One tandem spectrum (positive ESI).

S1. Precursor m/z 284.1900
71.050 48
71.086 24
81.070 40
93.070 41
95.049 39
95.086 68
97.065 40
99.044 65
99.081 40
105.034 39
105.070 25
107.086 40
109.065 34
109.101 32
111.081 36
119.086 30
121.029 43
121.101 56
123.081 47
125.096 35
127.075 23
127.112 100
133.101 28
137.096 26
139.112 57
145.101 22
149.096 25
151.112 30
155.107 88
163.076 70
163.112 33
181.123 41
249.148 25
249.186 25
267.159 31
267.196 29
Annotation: Low-mass fragments fit 133.101 C10H13+, 121.101 C9H13+, 119.086 C9H11+, 109.101 C8H13+, 107.086 C8H11+, 105.070 C8H9+, 95.086 C7H11+, 93.070 C7H9+, 81.070 C6H9+, 71.086 C5H11+, 71.050 C4H7O+. Formula: undetermined. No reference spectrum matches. It comes off at 2.9 min.

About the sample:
Species: Homo sapiens
MS platform: Q Exactive
This injection: material: arm skin swab; extract: ethanol-water (9:1); time: day 0; method: C18 reverse phase, positive ESI, Q Exactive
